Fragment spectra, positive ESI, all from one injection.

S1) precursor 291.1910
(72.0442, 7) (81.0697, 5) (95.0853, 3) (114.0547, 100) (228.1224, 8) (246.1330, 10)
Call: Precursor loses C2H7N to 246.1330. Low-mass fragments fit 114.0547 C5H8NO2+, 81.0697 C6H9+, 72.0442 C3H6NO+. Ranked ion formulas (unconfirmed): C13H27N2O5+ 0.22. Observed at 203 s.

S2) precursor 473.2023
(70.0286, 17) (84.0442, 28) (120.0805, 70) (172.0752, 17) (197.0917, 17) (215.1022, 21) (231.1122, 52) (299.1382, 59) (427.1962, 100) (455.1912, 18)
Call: C23H29N4O7+; most likely C23H28N4O7 as [M+H]+. No structure assigned. Estimated probability 0.75. Observed at 203 s.
Assigned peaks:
- 70.0286 = C3H4NO+
- 84.0442 = C4H6NO+
- 120.0805 = C8H10N+
- 172.0752 = C11H10NO+
- 197.0917 = C9H13N2O3+
- 215.1022 = C9H15N2O4+
- 231.1122 = C13H15N2O2+
- 299.1382 = C17H19N2O3+ (C6H10N2O4 lost)
- 427.1962 = C22H27N4O5+ (CH2O2 lost)
- 455.1912 = C23H27N4O6+ (H2O lost)

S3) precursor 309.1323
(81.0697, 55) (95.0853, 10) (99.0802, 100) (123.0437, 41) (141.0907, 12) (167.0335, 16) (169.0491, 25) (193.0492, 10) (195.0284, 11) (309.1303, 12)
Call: Likely 11-Hydroxycurvularin, CC1CCCC(O)CC(=O)c2c(O)cc(O)cc2CC(=O)O1 or a close isomer (C16H20O6, [M+H]+). Estimated probability 0.80. Observed at 204 s.
Structure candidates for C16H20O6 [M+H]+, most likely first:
- 11-Hydroxycurvularin, CC1CCCC(O)CC(=O)c2c(O)cc(O)cc2CC(=O)O1 34%
- Curvulone C, CC1CCCC(CC(=O)c2c(O)cc(O)cc2CC(=O)O)O1 9%
- Sumalactone D, CC(O)C1CCCCC(=O)c2c(O)cc(O)cc2CC(=O)O1 4%
- not listed 53%
Assigned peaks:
- 81.0697 = C6H9+
- 95.0853 = C7H11+
- 99.0802 = C6H11O+
- 123.0437 = C7H7O2+ (C9H14O4 lost)
- 141.0907 = C8H13O2+ (C8H8O4 lost)
- 167.0335 = C8H7O4+ (C8H14O2 lost)
- 169.0491 = C8H9O4+ (C8H12O2 lost)
- 193.0492 = C10H9O4+ (C6H12O2 lost)
- 195.0284 = C9H7O5+ (C7H14O lost)
- 309.1303 = C16H21O6+ precursor

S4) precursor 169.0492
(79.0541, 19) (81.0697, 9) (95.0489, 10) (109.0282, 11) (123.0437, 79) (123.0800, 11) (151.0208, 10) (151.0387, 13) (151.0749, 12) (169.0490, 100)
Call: C8H9O4+; most likely C8H8O4 as [M+H]+. No structure assigned. Estimated probability 0.81. Observed at 205 s.
Structure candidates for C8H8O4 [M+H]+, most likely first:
- Norcantharidin, O=C1OC(=O)C2C3CCC(O3)C12 10%
- 5,7,9-trioxatricyclo[6.3.0.02,6]undec-10-en-4-one, O=C1CC2C(O1)OC1OC=CC12 4%
- not listed 86%
Assigned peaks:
- 79.0541 = C6H7+ (C2H2O4 lost)
- 81.0697 = C6H9+ (C2O4 lost)
- 95.0489 = C6H7O+ (C2H2O3 lost)
- 109.0282 = C6H5O2+ (C2H4O2 lost)
- 123.0437 = C7H7O2+ (CH2O2 lost)
- 151.0387 = C8H7O3+ (H2O lost)
- 169.0490 = C8H9O4+ precursor

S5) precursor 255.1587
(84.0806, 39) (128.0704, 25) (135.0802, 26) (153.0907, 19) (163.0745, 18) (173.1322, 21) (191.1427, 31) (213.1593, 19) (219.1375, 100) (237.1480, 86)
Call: Precursor loses H2O to 237.1480, 2 H2O to 219.1375, CH2O2 + H2O to 191.1427. Low-mass fragments fit 135.0802 C9H11O+, 84.0806 C5H10N+. Observed at 206 s.

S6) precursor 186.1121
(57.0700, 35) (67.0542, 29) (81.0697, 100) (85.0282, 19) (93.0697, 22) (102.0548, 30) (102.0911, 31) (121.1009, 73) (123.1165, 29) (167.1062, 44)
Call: C9H16NO3+; most likely C9H15NO3 as [M+H]+. No structure assigned. This scan alone may not settle the call. Estimated probability 0.77. Observed at 206 s.
Structure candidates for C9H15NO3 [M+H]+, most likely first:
- CC(=O)CC(=O)NC(=O)CC(C)C (in silico) 6%
- 2-methyl-N-(3-oxobutanoyl)butanamide, CCC(C)C(=O)NC(=O)CC(C)=O 5%
- N-(3-oxobutanoyl)pentanamide, CCCCC(=O)NC(=O)CC(C)=O 4%
- not listed 85%
Assigned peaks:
- 57.0700 = C4H9+ (C5H7NO3 lost)
- 67.0542 = C5H7+ (C4H9NO3 lost)
- 81.0697 = C6H9+ (C3H7NO3 lost)
- 85.0282 = C4H5O2+ (C5H11NO lost)
- 93.0697 = C7H9+ (C2H7NO3 lost)
- 102.0548 = C4H8NO2+ (C5H8O lost)
- 102.0911 = C5H12NO+ (C4H4O2 lost)

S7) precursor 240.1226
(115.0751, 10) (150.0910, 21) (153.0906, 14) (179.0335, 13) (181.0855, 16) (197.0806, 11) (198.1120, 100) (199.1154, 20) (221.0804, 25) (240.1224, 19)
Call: C12H18NO4+; most likely C12H17NO4 as [M+H]+. No structure assigned. Estimated probability 0.75. Observed at 207 s.
Assigned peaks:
- 115.0751 = C6H11O2+ (C6H7NO2 lost)
- 150.0910 = C9H12NO+ (C3H6O3 lost)
- 153.0906 = C9H13O2+ (C3H5NO2 lost)
- 181.0855 = C10H13O3+ (C2H5NO lost)
- 197.0806 = C10H13O4+ (C2H5N lost)
- 198.1120 = C10H16NO3+ (C2H2O lost)
- 240.1224 = C12H18NO4+ precursor

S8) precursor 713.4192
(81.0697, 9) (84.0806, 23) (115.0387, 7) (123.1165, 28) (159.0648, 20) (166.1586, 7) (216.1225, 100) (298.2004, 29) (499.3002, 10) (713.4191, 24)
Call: Best ion formula, uncertain: C36H61N2O12+. Estimated probability 0.67. Observed at 207 s.
Assigned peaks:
- 81.0697 = C6H9+
- 84.0806 = C5H10N+
- 115.0387 = C5H7O3+
- 123.1165 = C9H15+
- 159.0648 = C7H11O4+
- 166.1586 = C11H20N+
- 216.1225 = C10H18NO4+
- 298.2004 = C16H28NO4+
- 499.3002 = C25H43N2O8+
- 713.4191 = C36H61N2O12+ precursor

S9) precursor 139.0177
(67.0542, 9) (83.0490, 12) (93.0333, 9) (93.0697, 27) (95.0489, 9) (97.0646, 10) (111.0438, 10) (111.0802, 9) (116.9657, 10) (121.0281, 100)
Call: No confident match or formula. Observed at 208 s.

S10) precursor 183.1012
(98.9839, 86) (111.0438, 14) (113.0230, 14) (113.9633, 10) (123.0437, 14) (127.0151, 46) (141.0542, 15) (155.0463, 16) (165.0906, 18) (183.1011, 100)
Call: The ion is C10H15O3+. Observed at 208 s.

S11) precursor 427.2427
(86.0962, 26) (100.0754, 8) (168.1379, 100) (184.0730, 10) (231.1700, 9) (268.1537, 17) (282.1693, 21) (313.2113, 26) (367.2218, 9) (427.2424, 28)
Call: Best ion formula, uncertain: C21H35N2O7+. Estimated probability 0.63. Observed at 210 s.
Assigned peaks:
- 86.0962 = C5H12N+
- 100.0754 = C5H10NO+
- 168.1379 = C10H18NO+
- 231.1700 = C11H23N2O3+ (C10H12O4 lost)
- 268.1537 = C14H22NO4+ (C7H13NO3 lost)
- 282.1693 = C15H24NO4+ (C6H11NO3 lost)
- 313.2113 = C16H29N2O4+ (C5H6O3 lost)
- 367.2218 = C19H31N2O5+ (C2H4O2 lost)
- 427.2424 = C21H35N2O7+ precursor

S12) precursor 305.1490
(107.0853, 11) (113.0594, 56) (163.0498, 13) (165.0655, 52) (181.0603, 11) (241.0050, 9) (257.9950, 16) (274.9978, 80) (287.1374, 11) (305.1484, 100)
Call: Best ion formula, uncertain: C16H21N2O4+. Estimated probability 0.59. Observed at 211 s.
Structure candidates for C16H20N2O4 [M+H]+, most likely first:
- O=C(O)Cc1cc([N+](=O)[O-])ccc1N1CC2CCCCC2C1 6%
- O=C1CC2OCC=C3CN4CCC5(C(=O)O)C(N1)C2C3CC45 4%
- not listed 90%
Assigned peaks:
- 107.0853 = C8H11+ (C8H10N2O4 lost)
- 113.0594 = C6H9O2+ (C10H12N2O2 lost)
- 163.0498 = C8H7N2O2+ (C8H14O2 lost)
- 165.0655 = C8H9N2O2+ (C8H12O2 lost)
- 181.0603 = C8H9N2O3+ (C8H12O lost)
- 287.1374 = C16H19N2O3+ (H2O lost)
- 305.1484 = C16H21N2O4+ precursor

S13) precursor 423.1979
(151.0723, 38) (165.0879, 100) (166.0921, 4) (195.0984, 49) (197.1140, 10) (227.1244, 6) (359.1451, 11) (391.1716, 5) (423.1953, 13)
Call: Unknown. Observed at 212 s.

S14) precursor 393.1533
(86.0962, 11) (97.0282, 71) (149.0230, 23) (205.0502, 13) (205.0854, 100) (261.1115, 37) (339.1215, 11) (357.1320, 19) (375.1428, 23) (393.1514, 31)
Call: Precursor loses H2O to 375.1428, 2 H2O to 357.1320, 3 H2O to 339.1215, C5H8O4 to 261.1115. Low-mass fragments fit 97.0282 C5H5O2+, 86.0962 C5H12N+. Observed at 212 s.

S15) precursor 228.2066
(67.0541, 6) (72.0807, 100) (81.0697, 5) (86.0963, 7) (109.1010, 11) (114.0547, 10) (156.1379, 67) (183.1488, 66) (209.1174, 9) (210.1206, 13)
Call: The ion is C12H26N3O+. This scan alone may not settle the call. Estimated probability 0.94. Observed at 213 s.
Assigned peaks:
- 67.0541 = C5H7+ (C7H19N3O lost)
- 72.0807 = C4H10N+ (C8H16N2O lost)
- 81.0697 = C6H9+ (C6H17N3O lost)
- 86.0963 = C5H12N+ (C7H14N2O lost)
- 109.1010 = C8H13+ (C4H13N3O lost)
- 156.1379 = C9H18NO+ (C3H8N2 lost)
- 183.1488 = C10H19N2O+ (C2H7N lost)

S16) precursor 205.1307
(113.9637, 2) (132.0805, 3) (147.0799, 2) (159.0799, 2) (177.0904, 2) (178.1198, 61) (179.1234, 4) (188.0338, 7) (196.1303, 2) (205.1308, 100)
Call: Best ion formula, uncertain: C10H18N2NaO+. Estimated probability 0.85. Observed at 213 s.
Assigned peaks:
- 132.0805 = C9H10N+ (CH8NNaO lost)
- 178.1198 = C9H17NNaO+ (HCN lost)
- 205.1308 = C10H18N2NaO+ precursor

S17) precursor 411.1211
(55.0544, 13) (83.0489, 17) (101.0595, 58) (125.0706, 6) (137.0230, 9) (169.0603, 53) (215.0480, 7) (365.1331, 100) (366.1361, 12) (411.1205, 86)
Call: Ranked ion formulas (unconfirmed): C18H23N2O7S+ 0.67. If right, neutral C18H22N2O7S, [M+H]+. If C18H23N2O7S+: assigned ions: 365.1331 C17H21N2O7+, 169.0603 C7H9N2O3+, 137.0230 C7H5O3+, 125.0706 C6H9N2O+, 101.0595 C5H9O2+, 83.0489 C5H7O+, 55.0544 C4H7+. Observed at 214 s.

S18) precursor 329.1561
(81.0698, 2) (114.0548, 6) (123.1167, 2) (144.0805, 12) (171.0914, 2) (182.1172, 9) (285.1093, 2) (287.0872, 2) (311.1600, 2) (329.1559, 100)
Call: Low-mass fragments fit 123.1167 C9H15+, 114.0548 C5H8NO2+, 81.0698 C6H9+. Observed at 214 s.

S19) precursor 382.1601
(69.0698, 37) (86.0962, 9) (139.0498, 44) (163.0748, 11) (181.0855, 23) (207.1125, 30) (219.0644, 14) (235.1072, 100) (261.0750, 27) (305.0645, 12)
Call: Best ion formula, uncertain: C20H25NNaO5+. This scan alone may not settle the call. Observed at 215 s.

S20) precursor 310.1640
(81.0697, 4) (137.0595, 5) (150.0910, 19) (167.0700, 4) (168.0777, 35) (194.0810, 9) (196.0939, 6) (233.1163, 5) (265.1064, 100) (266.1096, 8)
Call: C16H24NO5+; most likely C16H20O5 as [M+NH4]+. No structure assigned. Estimated probability 0.83. Observed at 215 s.
Assigned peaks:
- 137.0595 = C8H9O2+ (C8H15NO3 lost)
- 150.0910 = C9H12NO+ (C7H12O4 lost)
- 168.0777 = C9H12O3+•
- 194.0810 = C10H12NO3+ (C6H12O2 lost)
- 233.1163 = C14H17O3+ (C2H7NO2 lost)
- 265.1064 = C14H17O5+ (C2H7N lost)

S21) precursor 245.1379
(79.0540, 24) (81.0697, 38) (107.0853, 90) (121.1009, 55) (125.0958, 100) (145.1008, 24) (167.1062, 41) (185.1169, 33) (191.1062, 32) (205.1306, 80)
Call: Best ion formula, uncertain: C12H21O5+. Estimated probability 0.63. Observed at 217 s.
Assigned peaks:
- 79.0540 = C6H7+ (C6H14O5 lost)
- 81.0697 = C6H9+ (C6H12O5 lost)
- 107.0853 = C8H11+ (C4H10O5 lost)
- 121.1009 = C9H13+ (C3H8O5 lost)
- 125.0958 = C8H13O+ (C4H8O4 lost)
- 145.1008 = C11H13+ (CH8O5 lost)
- 167.1062 = C10H15O2+ (C2H6O3 lost)
- 185.1169 = C10H17O3+ (C2H4O2 lost)
- 191.1062 = C12H15O2+ (3 H2O lost)

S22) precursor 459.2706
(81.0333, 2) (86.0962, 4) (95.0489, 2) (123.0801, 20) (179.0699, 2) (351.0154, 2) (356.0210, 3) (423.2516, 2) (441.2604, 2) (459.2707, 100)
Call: Precursor loses H2O to 441.2604. Low-mass fragments fit 123.0801 C8H11O+, 95.0489 C6H7O+, 86.0962 C5H12N+, 81.0333 C5H5O+. Observed at 217 s.

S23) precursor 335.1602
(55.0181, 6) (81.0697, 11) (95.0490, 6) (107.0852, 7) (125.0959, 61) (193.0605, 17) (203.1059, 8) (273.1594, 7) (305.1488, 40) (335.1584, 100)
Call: Best ion formula, uncertain: C17H23N2O5+. Estimated probability 0.60. Observed at 217 s.
Assigned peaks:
- 55.0181 = C3H3O+
- 81.0697 = C6H9+
- 95.0490 = C6H7O+
- 107.0852 = C8H11+
- 125.0959 = C8H13O+
- 193.0605 = C9H9N2O3+ (C8H14O2 lost)
- 203.1059 = C13H15O2+ (C4H8N2O3 lost)
- 273.1594 = C16H21N2O2+ (CH2O3 lost)
- 305.1488 = C16H21N2O4+ (CH2O lost)
- 335.1584 = C17H23N2O5+ precursor

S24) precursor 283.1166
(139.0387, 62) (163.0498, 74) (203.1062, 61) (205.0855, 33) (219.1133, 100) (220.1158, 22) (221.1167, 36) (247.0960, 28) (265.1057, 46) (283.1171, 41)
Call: Precursor loses H2O to 265.1057, 2 H2O to 247.0960. Low-mass fragments fit 139.0387 C7H7O3+. Observed at 219 s.

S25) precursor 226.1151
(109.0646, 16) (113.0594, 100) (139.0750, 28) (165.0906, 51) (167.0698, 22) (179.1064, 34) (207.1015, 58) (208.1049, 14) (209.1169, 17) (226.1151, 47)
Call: C12H17O4+; most likely C12H16O4 as [M+H]+. No structure assigned. The selected precursor is its M+1 isotope peak. Estimated probability 0.90. Observed at 219 s.

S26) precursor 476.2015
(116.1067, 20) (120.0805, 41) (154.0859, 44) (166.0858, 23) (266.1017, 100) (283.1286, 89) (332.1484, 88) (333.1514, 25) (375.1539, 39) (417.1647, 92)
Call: Best ion formula, uncertain: C23H30N3O8+. Estimated probability 0.77. Observed at 220 s.
Assigned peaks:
- 116.1067 = C6H14NO+
- 120.0805 = C8H10N+
- 154.0859 = C8H12NO2+
- 166.0858 = C9H12NO2+
- 266.1017 = C13H16NO5+
- 283.1286 = C13H19N2O5+ (C10H11NO3 lost)
- 332.1484 = C18H22NO5+ (C5H8N2O3 lost)
- 375.1539 = C19H23N2O6+ (C4H7NO2 lost)
- 417.1647 = C21H25N2O7+ (C2H5NO lost)

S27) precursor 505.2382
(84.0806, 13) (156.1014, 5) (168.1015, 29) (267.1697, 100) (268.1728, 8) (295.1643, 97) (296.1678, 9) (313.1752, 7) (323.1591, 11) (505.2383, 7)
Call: Ranked ion formulas (unconfirmed): C23H41N2O6S2+ 0.69. If right, neutral C23H40N2O6S2, [M+H]+. If C23H41N2O6S2+: assigned ions: 295.1643 C15H23N2O4+, 267.1697 C14H23N2O3+, 168.1015 C9H14NO2+, 156.1014 C8H14NO2+, 84.0806 C5H10N+. Observed at 220 s.

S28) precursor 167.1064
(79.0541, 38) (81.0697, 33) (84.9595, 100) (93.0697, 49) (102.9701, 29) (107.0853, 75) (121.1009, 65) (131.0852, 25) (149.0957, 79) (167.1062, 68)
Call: The ion is C10H15O2+. Estimated probability 1.00. Observed at 220 s.
Assigned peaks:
- 79.0541 = C6H7+ (C4H8O2 lost)
- 81.0697 = C6H9+ (C4H6O2 lost)
- 93.0697 = C7H9+ (C3H6O2 lost)
- 107.0853 = C8H11+ (C2H4O2 lost)
- 121.1009 = C9H13+ (CH2O2 lost)
- 131.0852 = C10H11+ (2 H2O lost)
- 149.0957 = C10H13O+ (H2O lost)
- 167.1062 = C10H15O2+ precursor

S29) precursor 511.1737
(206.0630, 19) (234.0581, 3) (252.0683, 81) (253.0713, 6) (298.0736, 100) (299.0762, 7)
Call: C23H31N2O9S+; most likely C23H30N2O9S as [M+H]+. No structure assigned. This scan alone may not settle the call. Estimated probability 0.79. Observed at 221 s.
Structure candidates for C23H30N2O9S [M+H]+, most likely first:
- CC(=O)NC(CSC1CCCC(C)OC(=O)Cc2cc(O)cc(O)c2C(=O)C1)C(=O)NCC(=O)O (in silico) 16%
- not listed 84%
Assigned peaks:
- 206.0630 = C11H12NOS+
- 252.0683 = C12H14NO3S+
- 298.0736 = C13H16NO5S+

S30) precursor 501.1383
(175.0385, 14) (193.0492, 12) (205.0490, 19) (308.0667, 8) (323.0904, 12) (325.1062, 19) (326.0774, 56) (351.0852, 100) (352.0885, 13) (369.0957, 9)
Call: C25H25O11+; most likely C25H24O11 as [M+H]+. No structure assigned. Estimated probability 0.75. Observed at 222 s.
Assigned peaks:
- 175.0385 = C10H7O3+
- 193.0492 = C10H9O4+
- 205.0490 = C11H9O4+
- 323.0904 = C19H15O5+ (C6H10O6 lost)
- 325.1062 = C19H17O5+ (C6H8O6 lost)
- 326.0774 = C18H14O6+•
- 351.0852 = C20H15O6+ (C5H10O5 lost)
- 369.0957 = C20H17O7+ (C5H8O4 lost)

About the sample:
Organism or sample type: Alternaria
Instrument: Q Exactive
Method: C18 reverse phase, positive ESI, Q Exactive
Material: fungal culture extract
Time: 3 weeks
Extract: ethyl acetate
Project: Chemical and Genetic Fungal Diversity
Tags: LCMS, ALTERNARIA
